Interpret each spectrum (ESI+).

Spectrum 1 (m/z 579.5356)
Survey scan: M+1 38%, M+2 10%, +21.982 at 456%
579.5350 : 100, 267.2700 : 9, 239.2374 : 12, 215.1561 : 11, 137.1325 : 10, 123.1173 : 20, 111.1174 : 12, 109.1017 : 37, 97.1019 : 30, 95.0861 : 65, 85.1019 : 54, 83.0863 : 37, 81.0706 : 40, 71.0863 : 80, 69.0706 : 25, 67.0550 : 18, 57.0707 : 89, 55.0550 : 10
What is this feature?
Likely formula C37H72O5 ([M+H-H2O]+, ion C37H71O4+). Class: Glycerolipids. Confidence 0.86. Retention 899 s.
Annotated peaks: 55.0550 C4H7+; 57.0707 C4H9+; 67.0550 C5H7+; 69.0706 C5H9+; 71.0863 C5H11+; 81.0706 C6H9+; 83.0863 C6H11+; 85.1019 C6H13+; 95.0861 C7H11+; 97.1019 C7H13+; 109.1017 C8H13+; 111.1174 C8H15+; 123.1173 C9H15+; 137.1325 C10H17+; 239.2374 C16H31O+; 267.2700 C18H35O+; 579.5350 C37H71O4+ (precursor)

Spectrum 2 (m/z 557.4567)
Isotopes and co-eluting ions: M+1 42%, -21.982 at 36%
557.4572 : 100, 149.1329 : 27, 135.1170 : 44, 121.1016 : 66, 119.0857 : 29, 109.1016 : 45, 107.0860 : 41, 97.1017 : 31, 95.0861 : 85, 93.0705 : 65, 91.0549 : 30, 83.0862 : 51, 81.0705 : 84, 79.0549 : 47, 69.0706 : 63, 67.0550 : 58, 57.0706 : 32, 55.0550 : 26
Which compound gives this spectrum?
Best ion formula, uncertain: C34H62NaO4+. Another ion of the same compound would help confirm this. Confidence 0.78. Retention 845 s.
Annotated peaks: 55.0550 C4H7+; 57.0706 C4H9+; 67.0550 C5H7+; 69.0706 C5H9+; 79.0549 C6H7+; 81.0705 C6H9+; 83.0862 C6H11+; 91.0549 C7H7+; 93.0705 C7H9+; 95.0861 C7H11+; 97.1017 C7H13+; 107.0860 C8H11+; 109.1016 C8H13+; 119.0857 C9H11+; 121.1016 C9H13+; 135.1170 C10H15+; 149.1329 C11H17+; 557.4572 C34H62NaO4+ (precursor)

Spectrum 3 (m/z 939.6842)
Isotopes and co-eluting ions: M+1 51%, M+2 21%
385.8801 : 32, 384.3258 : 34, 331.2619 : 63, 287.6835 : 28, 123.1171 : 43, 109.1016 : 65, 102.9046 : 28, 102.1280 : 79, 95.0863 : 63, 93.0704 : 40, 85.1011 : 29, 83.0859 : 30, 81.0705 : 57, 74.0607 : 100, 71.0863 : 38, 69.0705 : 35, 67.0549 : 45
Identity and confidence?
Ion formula C59H96KO6+; adduct and structure open. Class: Glycerolipids. Another ion of the same compound would help confirm this. Confidence 0.97. Retention 824 s.
Annotated peaks: 67.0549 C5H7+; 69.0705 C5H9+; 71.0863 C5H11+; 81.0705 C6H9+; 83.0859 C6H11+; 85.1011 C6H13+; 93.0704 C7H9+; 95.0863 C7H11+; 109.1016 C8H13+; 123.1171 C9H15+

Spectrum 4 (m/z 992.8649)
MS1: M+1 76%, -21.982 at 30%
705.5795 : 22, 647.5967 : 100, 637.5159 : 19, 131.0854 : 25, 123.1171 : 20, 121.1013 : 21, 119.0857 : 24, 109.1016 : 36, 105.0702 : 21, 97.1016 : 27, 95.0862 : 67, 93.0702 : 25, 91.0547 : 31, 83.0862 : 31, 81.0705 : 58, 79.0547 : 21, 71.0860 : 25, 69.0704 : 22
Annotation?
Ion formula C64H114NO6+; adduct and structure open. Class: Glycerolipids. Confidence 0.97. Retention 928 s.
Annotated peaks: 69.0704 C5H9+; 71.0860 C5H11+; 79.0547 C6H7+; 81.0705 C6H9+; 83.0862 C6H11+; 91.0547 C7H7+; 93.0702 C7H9+; 95.0862 C7H11+; 97.1016 C7H13+; 105.0702 C8H9+; 109.1016 C8H13+; 119.0857 C9H11+; 121.1013 C9H13+; 123.1171 C9H15+; 131.0854 C10H11+

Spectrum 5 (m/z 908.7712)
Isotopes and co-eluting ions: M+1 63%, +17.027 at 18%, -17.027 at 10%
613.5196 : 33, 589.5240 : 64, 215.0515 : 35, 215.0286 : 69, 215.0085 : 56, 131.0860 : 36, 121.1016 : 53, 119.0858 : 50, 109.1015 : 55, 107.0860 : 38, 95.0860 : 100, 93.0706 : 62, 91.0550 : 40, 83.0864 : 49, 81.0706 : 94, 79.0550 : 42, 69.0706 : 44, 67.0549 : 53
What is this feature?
Ion formula C58H102NO6+; adduct and structure open. Class: Glycerolipids. This scan alone may not settle the call. Confidence 0.98. Retention 856 s.
Annotated peaks: 67.0549 C5H7+; 69.0706 C5H9+; 79.0550 C6H7+; 81.0706 C6H9+; 83.0864 C6H11+; 91.0550 C7H7+; 93.0706 C7H9+; 95.0860 C7H11+; 107.0860 C8H11+; 109.1015 C8H13+; 119.0858 C9H11+; 121.1016 C9H13+; 131.0860 C10H11+; 589.5240 C41H67NO+•; 613.5196 C40H69O4+

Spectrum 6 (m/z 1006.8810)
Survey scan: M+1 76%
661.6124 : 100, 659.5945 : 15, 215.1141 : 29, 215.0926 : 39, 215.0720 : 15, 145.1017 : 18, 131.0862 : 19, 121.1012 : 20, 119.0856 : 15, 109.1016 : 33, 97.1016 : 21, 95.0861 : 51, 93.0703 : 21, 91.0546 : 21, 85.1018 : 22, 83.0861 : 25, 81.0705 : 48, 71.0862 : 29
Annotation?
Ion formula C65H116NO6+; adduct and structure open. Class: Glycerolipids. Confidence 0.99. Retention 943 s.
Annotated peaks: 71.0862 C5H11+; 81.0705 C6H9+; 83.0861 C6H11+; 85.1018 C6H13+; 91.0546 C7H7+; 93.0703 C7H9+; 95.0861 C7H11+; 97.1016 C7H13+; 109.1016 C8H13+; 119.0856 C9H11+; 121.1012 C9H13+; 131.0862 C10H11+; 145.1017 C11H13+; 215.0720 C13H11O3+; 215.0926 C10H15O5+

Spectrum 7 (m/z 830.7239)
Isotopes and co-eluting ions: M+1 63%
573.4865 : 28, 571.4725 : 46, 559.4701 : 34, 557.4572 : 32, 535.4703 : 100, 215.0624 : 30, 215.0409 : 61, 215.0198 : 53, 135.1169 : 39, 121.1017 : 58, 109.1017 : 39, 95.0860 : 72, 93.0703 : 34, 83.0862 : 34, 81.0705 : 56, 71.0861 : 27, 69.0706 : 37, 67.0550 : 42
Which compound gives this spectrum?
Ion formula C52H96NO6+; adduct and structure open. Class: Glycerolipids. Confidence 0.99. Retention 839 s.
Annotated peaks: 67.0550 C5H7+; 69.0706 C5H9+; 71.0861 C5H11+; 81.0705 C6H9+; 83.0862 C6H11+; 93.0703 C7H9+; 95.0860 C7H11+; 109.1017 C8H13+; 121.1017 C9H13+; 135.1169 C10H15+; 557.4572 C36H61O4+; 571.4725 C37H63O4+

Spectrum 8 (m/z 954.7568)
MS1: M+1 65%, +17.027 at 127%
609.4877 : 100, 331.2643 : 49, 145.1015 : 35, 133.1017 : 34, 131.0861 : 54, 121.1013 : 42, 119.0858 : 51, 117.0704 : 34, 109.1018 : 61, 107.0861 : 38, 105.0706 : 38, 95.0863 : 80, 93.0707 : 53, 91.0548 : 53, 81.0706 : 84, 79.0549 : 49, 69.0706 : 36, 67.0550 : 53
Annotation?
Ion formula C62H100NO6+; adduct and structure open. Class: Glycerolipids. Confidence 1.00. Retention 823 s.
Annotated peaks: 67.0550 C5H7+; 69.0706 C5H9+; 79.0549 C6H7+; 81.0706 C6H9+; 91.0548 C7H7+; 93.0707 C7H9+; 95.0863 C7H11+; 105.0706 C8H9+; 107.0861 C8H11+; 109.1018 C8H13+; 117.0704 C9H9+; 119.0858 C9H11+; 121.1013 C9H13+; 131.0861 C10H11+; 133.1017 C10H13+; 145.1015 C11H13+; 331.2643 C22H35O2+

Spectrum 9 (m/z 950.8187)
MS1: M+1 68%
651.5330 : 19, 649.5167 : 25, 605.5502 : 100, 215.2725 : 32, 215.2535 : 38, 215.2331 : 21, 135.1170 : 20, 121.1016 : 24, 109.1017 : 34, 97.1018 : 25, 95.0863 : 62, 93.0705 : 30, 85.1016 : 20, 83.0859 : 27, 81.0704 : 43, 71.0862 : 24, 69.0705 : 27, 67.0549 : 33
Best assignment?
Ion formula C61H108NO6+; adduct and structure open. Class: Glycerolipids. Confidence 0.97. Retention 903 s.
Annotated peaks: 67.0549 C5H7+; 69.0705 C5H9+; 71.0862 C5H11+; 81.0704 C6H9+; 83.0859 C6H11+; 85.1016 C6H13+; 93.0705 C7H9+; 95.0863 C7H11+; 97.1018 C7H13+; 109.1017 C8H13+; 121.1016 C9H13+; 135.1170 C10H15+

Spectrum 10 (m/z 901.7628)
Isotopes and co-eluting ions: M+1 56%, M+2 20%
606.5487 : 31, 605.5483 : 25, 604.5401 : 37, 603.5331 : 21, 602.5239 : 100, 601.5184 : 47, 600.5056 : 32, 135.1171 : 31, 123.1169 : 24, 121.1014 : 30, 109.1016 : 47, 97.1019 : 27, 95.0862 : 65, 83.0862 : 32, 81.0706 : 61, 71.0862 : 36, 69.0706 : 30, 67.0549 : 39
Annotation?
Ion formula C55H106KO6+; adduct and structure open. Class: Glycerolipids. Another ion of the same compound would help confirm this. Confidence 0.98. Retention 968 s.
Annotated peaks: 67.0549 C5H7+; 69.0706 C5H9+; 71.0862 C5H11+; 81.0706 C6H9+; 83.0862 C6H11+; 95.0862 C7H11+; 97.1019 C7H13+; 109.1016 C8H13+; 121.1014 C9H13+; 123.1169 C9H15+; 135.1171 C10H15+

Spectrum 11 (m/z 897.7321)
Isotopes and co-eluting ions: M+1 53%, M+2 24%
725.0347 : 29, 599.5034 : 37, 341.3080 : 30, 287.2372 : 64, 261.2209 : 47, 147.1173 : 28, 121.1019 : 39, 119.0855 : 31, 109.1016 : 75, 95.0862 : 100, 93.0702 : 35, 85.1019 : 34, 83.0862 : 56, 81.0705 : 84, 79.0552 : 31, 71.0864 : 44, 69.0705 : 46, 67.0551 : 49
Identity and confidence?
Best ion formula, uncertain: C55H102KO6+. Retention 917 s.
Annotated peaks: 67.0551 C5H7+; 69.0705 C5H9+; 71.0864 C5H11+; 79.0552 C6H7+; 81.0705 C6H9+; 83.0862 C6H11+; 85.1019 C6H13+; 93.0702 C7H9+; 95.0862 C7H11+; 109.1016 C8H13+; 119.0855 C9H11+; 121.1019 C9H13+; 147.1173 C11H15+; 287.2372 C20H31O+

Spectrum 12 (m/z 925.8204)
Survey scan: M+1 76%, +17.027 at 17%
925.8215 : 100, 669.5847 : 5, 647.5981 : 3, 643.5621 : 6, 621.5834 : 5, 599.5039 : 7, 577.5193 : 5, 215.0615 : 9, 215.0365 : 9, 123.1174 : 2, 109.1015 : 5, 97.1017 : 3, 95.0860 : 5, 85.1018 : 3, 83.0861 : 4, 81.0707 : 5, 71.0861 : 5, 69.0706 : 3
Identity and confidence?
Ion formula C58H110NaO6+; adduct and structure open. Class: Glycerolipids. Another ion of the same compound would help confirm this. Confidence 0.97. Retention 976 s.
Annotated peaks: 69.0706 C5H9+; 71.0861 C5H11+; 81.0707 C6H9+; 83.0861 C6H11+; 85.1018 C6H13+; 95.0860 C7H11+; 97.1017 C7H13+; 109.1015 C8H13+; 123.1174 C9H15+; 577.5193 C35H70NaO4+; 599.5039 C37H68NaO4+; 925.8215 C58H110NaO6+ (precursor)

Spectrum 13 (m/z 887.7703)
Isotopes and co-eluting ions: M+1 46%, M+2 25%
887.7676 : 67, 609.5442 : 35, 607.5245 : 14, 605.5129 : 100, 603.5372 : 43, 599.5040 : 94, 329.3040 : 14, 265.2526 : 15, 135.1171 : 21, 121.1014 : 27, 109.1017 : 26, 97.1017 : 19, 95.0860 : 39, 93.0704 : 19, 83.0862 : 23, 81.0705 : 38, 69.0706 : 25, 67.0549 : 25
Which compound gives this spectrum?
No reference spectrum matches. No confident formula. Small ions: 135.1171 C10H15+, 121.1014 C9H13+, 109.1017 C8H13+, 97.1017 C7H13+, 95.0860 C7H11+, 93.0704 C7H9+, 83.0862 C6H11+, 81.0705 C6H9+, 69.0706 C5H9+, 67.0549 C5H7+. Retention 875 s.

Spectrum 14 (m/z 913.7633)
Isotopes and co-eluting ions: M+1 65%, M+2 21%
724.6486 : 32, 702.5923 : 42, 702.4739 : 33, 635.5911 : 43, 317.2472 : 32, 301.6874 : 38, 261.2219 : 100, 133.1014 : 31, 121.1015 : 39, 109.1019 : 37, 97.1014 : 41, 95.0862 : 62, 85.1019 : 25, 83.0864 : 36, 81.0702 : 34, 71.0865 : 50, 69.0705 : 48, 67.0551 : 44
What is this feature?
Best ion formula, uncertain: C56H106KO6+. Retention 954 s.
Annotated peaks: 67.0551 C5H7+; 69.0705 C5H9+; 71.0865 C5H11+; 81.0702 C6H9+; 83.0864 C6H11+; 85.1019 C6H13+; 95.0862 C7H11+; 97.1014 C7H13+; 109.1019 C8H13+; 121.1015 C9H13+; 133.1014 C10H13+; 261.2219 C18H29O+; 635.5911 C43H80K+

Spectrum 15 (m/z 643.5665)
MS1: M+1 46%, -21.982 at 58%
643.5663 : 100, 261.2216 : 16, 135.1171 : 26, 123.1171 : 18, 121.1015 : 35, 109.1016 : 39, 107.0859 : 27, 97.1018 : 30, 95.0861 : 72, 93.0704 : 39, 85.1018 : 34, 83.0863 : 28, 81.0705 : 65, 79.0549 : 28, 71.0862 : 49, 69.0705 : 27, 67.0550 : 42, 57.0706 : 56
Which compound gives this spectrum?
Best ion formula, uncertain: C40H76NaO4+. Another ion of the same compound would help confirm this. Confidence 0.85. Retention 932 s.
Annotated peaks: 57.0706 C4H9+; 67.0550 C5H7+; 69.0705 C5H9+; 71.0862 C5H11+; 79.0549 C6H7+; 81.0705 C6H9+; 83.0863 C6H11+; 85.1018 C6H13+; 93.0704 C7H9+; 95.0861 C7H11+; 97.1018 C7H13+; 107.0859 C8H11+; 109.1016 C8H13+; 121.1015 C9H13+; 123.1171 C9H15+; 135.1171 C10H15+; 261.2216 C18H29O+; 643.5663 C40H76NaO4+ (precursor)

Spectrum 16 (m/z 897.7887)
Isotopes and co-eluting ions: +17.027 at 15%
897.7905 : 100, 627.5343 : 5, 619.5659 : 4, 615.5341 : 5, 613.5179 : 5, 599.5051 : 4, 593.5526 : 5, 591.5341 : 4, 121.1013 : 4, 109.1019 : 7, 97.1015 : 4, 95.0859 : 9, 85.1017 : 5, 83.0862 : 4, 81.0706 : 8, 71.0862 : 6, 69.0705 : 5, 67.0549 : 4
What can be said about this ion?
Best ion formula, uncertain: C56H106NaO6+. Confidence 0.57. Retention 956 s.
Annotated peaks: 67.0549 C5H7+; 69.0705 C5H9+; 71.0862 C5H11+; 81.0706 C6H9+; 83.0862 C6H11+; 85.1017 C6H13+; 95.0859 C7H11+; 97.1015 C7H13+; 109.1019 C8H13+; 121.1013 C9H13+; 591.5341 C36H72NaO4+; 593.5526 C38H73O4+; 599.5051 C37H68NaO4+; 613.5179 C38H70NaO4+; 615.5341 C38H72NaO4+; 619.5659 C38H76NaO4+; 627.5343 C39H72NaO4+; 897.7905 C56H106NaO6+ (precursor)

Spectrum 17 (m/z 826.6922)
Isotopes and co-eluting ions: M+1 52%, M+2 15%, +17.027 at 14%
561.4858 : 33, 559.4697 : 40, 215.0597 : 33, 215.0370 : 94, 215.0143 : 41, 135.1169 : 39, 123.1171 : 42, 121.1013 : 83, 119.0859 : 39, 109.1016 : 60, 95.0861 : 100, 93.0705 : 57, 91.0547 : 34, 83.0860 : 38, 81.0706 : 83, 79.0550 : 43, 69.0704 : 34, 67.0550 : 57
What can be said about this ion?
Likely formula C52H88O6 ([M+NH4]+, ion C52H92NO6+). Class: Glycerolipids. Confidence 0.97. Retention 802 s.
Annotated peaks: 67.0550 C5H7+; 69.0704 C5H9+; 79.0550 C6H7+; 81.0706 C6H9+; 83.0860 C6H11+; 91.0547 C7H7+; 93.0705 C7H9+; 95.0861 C7H11+; 109.1016 C8H13+; 119.0859 C9H11+; 121.1013 C9H13+; 123.1171 C9H15+; 135.1169 C10H15+

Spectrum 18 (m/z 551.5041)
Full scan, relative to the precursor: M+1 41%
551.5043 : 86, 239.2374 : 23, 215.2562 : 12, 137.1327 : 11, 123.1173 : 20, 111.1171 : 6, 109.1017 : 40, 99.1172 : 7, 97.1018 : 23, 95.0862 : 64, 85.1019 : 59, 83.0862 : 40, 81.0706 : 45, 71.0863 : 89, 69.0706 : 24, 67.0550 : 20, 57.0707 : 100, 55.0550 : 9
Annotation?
Best ion formula, uncertain: C35H67O4+. Retention 915 s.
Annotated peaks: 55.0550 C4H7+; 57.0707 C4H9+; 67.0550 C5H7+; 69.0706 C5H9+; 71.0863 C5H11+; 81.0706 C6H9+; 83.0862 C6H11+; 85.1019 C6H13+; 95.0862 C7H11+; 97.1018 C7H13+; 99.1172 C7H15+; 109.1017 C8H13+; 111.1171 C8H15+; 123.1173 C9H15+; 137.1327 C10H17+; 239.2374 C16H31O+; 551.5043 C35H67O4+ (precursor)

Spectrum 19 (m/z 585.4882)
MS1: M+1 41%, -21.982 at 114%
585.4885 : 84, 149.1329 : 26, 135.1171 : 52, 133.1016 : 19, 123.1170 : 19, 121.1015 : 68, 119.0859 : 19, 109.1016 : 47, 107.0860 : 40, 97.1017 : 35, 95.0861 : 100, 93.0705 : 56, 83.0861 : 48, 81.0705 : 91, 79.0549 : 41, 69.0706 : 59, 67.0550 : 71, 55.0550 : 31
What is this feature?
Best ion formula, uncertain: C36H66NaO4+. Another ion of the same compound would help confirm this. Confidence 0.89. Retention 863 s.
Annotated peaks: 55.0550 C4H7+; 67.0550 C5H7+; 69.0706 C5H9+; 79.0549 C6H7+; 81.0705 C6H9+; 83.0861 C6H11+; 93.0705 C7H9+; 95.0861 C7H11+; 97.1017 C7H13+; 107.0860 C8H11+; 109.1016 C8H13+; 119.0859 C9H11+; 121.1015 C9H13+; 123.1170 C9H15+; 133.1016 C10H13+; 135.1171 C10H15+; 149.1329 C11H17+; 585.4885 C36H66NaO4+ (precursor)

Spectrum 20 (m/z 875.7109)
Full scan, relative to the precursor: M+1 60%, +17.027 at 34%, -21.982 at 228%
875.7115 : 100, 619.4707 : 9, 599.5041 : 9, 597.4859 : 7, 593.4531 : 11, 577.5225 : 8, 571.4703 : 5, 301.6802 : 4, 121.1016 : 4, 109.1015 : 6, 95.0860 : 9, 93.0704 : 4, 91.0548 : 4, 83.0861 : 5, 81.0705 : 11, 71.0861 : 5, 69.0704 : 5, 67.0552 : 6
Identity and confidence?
Ion formula C55H96NaO6+; adduct and structure open. Class: Glycerolipids. Another ion of the same compound would help confirm this. Confidence 0.97. Retention 863 s.
Annotated peaks: 67.0552 C5H7+; 69.0704 C5H9+; 71.0861 C5H11+; 81.0705 C6H9+; 83.0861 C6H11+; 91.0548 C7H7+; 93.0704 C7H9+; 95.0860 C7H11+; 109.1015 C8H13+; 121.1016 C9H13+; 571.4703 C35H64NaO4+; 577.5225 C37H69O4+; 597.4859 C37H66NaO4+; 619.4707 C39H64NaO4+; 875.7115 C55H96NaO6+ (precursor)

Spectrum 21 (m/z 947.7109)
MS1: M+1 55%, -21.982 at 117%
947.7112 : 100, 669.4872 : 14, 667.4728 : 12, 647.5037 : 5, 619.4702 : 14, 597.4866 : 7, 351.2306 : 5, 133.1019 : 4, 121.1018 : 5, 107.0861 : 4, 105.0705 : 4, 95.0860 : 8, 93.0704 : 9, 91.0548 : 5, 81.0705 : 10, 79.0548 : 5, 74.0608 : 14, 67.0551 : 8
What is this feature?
Ion formula C61H96NaO6+; adduct and structure open. Class: Glycerolipids. Confidence 0.95. Retention 812 s.
Annotated peaks: 67.0551 C5H7+; 79.0548 C6H7+; 81.0705 C6H9+; 91.0548 C7H7+; 93.0704 C7H9+; 95.0860 C7H11+; 105.0705 C8H9+; 107.0861 C8H11+; 121.1018 C9H13+; 133.1019 C10H13+; 351.2306 C22H32NaO2+; 597.4866 C37H66NaO4+; 619.4702 C39H64NaO4+; 647.5037 C41H68NaO4+; 669.4872 C43H66NaO4+; 947.7112 C61H96NaO6+ (precursor)

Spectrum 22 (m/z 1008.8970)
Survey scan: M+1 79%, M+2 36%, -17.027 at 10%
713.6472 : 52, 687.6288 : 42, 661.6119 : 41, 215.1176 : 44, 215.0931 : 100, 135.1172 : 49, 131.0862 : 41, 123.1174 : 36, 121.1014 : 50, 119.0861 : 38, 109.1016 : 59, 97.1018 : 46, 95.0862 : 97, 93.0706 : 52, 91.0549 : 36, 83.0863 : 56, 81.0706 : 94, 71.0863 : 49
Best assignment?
Best ion formula, uncertain: C65H118NO6+. Retention 955 s.
Annotated peaks: 71.0863 C5H11+; 81.0706 C6H9+; 83.0863 C6H11+; 91.0549 C7H7+; 93.0706 C7H9+; 95.0862 C7H11+; 97.1018 C7H13+; 109.1016 C8H13+; 119.0861 C9H11+; 121.1014 C9H13+; 123.1174 C9H15+; 131.0862 C10H11+; 135.1172 C10H15+; 215.0931 C10H15O5+; 713.6472 C47H85O4+

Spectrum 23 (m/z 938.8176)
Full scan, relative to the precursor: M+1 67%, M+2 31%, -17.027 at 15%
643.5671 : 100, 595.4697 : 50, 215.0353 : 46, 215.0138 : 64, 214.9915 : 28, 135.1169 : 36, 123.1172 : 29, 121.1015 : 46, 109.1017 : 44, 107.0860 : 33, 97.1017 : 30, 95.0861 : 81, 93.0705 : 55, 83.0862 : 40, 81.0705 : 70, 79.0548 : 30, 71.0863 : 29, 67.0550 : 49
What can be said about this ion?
Likely formula C60H104O6 ([M+NH4]+, ion C60H108NO6+). Class: Glycerolipids. Confidence 0.99. Retention 895 s.
Annotated peaks: 67.0550 C5H7+; 71.0863 C5H11+; 79.0548 C6H7+; 81.0705 C6H9+; 83.0862 C6H11+; 93.0705 C7H9+; 95.0861 C7H11+; 97.1017 C7H13+; 107.0860 C8H11+; 109.1017 C8H13+; 121.1015 C9H13+; 123.1172 C9H15+; 135.1169 C10H15+; 215.0353 C12H7O4+; 643.5671 C42H75O4+

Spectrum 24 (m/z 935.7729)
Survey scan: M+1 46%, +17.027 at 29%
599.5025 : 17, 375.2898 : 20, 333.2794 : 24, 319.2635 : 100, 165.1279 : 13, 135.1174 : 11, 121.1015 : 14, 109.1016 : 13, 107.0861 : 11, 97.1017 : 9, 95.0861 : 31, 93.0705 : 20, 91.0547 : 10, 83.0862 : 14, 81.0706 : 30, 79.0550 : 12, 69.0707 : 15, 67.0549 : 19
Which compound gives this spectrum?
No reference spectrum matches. No confident formula. Small ions: 165.1279 C11H17O+, 135.1174 C10H15+, 121.1015 C9H13+, 109.1016 C8H13+, 107.0861 C8H11+, 97.1017 C7H13+, 95.0861 C7H11+, 93.0705 C7H9+, 91.0547 C7H7+, 83.0862 C6H11+, 81.0706 C6H9+, 79.0550 C6H7+, 69.0707 C5H9+, 67.0549 C5H7+. Retention 859 s.

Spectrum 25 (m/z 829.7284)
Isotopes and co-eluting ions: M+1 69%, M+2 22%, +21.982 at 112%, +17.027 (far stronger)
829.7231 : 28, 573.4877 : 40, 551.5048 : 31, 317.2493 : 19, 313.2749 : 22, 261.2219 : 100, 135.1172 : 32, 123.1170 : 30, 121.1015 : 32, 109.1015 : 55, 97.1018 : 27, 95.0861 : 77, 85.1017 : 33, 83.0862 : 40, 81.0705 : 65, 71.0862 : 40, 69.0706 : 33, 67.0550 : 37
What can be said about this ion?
Best ion formula, uncertain: C53H97O6+. Confidence 0.58. Retention 871 s.
Annotated peaks: 67.0550 C5H7+; 69.0706 C5H9+; 71.0862 C5H11+; 81.0705 C6H9+; 83.0862 C6H11+; 85.1017 C6H13+; 95.0861 C7H11+; 97.1018 C7H13+; 109.1015 C8H13+; 121.1015 C9H13+; 123.1170 C9H15+; 135.1172 C10H15+; 261.2219 C18H29O+; 313.2749 C19H37O3+; 317.2493 C21H33O2+; 551.5048 C35H67O4+; 829.7231 C53H97O6+ (precursor)

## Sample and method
Sample origin: Danio rerio
MS platform: Thermo Q Exactive HF-X Orbitrap
Sample metadata: genotype: tango2 mutant; material: muscle; method: reversed phase C18, positive/negative switching, lipidomics; time: 4 weeks; chromatography: Reversed phase; ACQUITY UPLC BEH C18 (100 x 2.1mm,1.7um)
Title: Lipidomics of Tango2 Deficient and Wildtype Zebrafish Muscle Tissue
